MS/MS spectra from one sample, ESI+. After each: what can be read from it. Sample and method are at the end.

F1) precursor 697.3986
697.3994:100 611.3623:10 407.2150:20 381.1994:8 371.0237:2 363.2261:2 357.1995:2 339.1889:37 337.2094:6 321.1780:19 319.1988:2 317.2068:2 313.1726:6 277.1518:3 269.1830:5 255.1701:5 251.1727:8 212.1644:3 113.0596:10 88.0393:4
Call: Assigned ions: 339.1889 C15H28N2NaO5+, 269.1830 C12H26N2NaO3+, 251.1727 C12H24N2NaO2+, 113.0596 C6H9O2+. Best ion formula, uncertain: C32H58N4NaO11+. It comes off at 270 s.

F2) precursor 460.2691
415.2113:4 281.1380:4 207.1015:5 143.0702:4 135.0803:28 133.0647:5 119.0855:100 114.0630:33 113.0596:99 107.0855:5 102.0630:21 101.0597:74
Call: [M+Na]+ of C25H35N5O2; best candidate, uncertain: N=C(N)c1ccc(OCCCC2CCN(CCCOc3ccc(C(=N)N)cc3)CC2)cc1. A better scan would help confirm this. It comes off at 275 s.
Structure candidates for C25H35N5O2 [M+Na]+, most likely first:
- N=C(N)c1ccc(OCCCC2CCN(CCCOc3ccc(C(=N)N)cc3)CC2)cc1 (0.51)
- not listed (0.49)

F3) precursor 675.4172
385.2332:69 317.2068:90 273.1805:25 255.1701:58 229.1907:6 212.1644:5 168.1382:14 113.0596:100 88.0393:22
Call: Fragments with one fitting formula: 168.1382 C10H18NO+, 113.0596 C6H9O2+, 88.0393 C3H6NO2+. No formula scored well. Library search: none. It comes off at 270 s.

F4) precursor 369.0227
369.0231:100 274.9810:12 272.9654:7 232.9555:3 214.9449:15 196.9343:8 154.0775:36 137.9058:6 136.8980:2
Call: Likely inorganic or metal-containing ion. It comes off at 273 s.

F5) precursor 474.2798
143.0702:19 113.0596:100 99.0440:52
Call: Fragments with one fitting formula: 143.0702 C7H11O3+, 113.0596 C6H9O2+, 99.0440 C5H7O2+. Formula candidates: C22H40N3O8+ 0.40. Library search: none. It comes off at 273 s.

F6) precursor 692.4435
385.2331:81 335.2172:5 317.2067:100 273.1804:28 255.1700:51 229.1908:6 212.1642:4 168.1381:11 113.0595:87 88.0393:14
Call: Likely formula C32H58N4O11 ([M+NH4]+, ion C32H62N5O11+). Class: Carboxylic acids and derivatives. It comes off at 270 s.

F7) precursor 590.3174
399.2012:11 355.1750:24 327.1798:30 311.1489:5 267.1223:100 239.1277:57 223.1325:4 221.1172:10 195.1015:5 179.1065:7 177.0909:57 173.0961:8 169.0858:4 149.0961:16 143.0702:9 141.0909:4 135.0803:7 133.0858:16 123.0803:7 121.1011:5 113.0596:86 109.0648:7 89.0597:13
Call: Likely formula C28H44O12 ([M+NH4]+, ion C28H48NO12+). It comes off at 276 s.

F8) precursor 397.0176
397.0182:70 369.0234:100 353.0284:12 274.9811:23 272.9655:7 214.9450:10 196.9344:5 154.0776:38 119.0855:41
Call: Losses from the precursor: CO to 369.0234, CO2 to 353.0284. Fragments with one fitting formula: 119.0855 C9H11+. Formula candidates: C19H14BrN2O3+ 0.32. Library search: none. It comes off at 273 s.

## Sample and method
Species: Homo sapiens
MS platform: Q Exactive
Clinical group: no disease reported
Method: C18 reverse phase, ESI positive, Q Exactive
Extract: methanol-water (1:1)
Material: tooth powder
Data set: phase2 1000 teeth
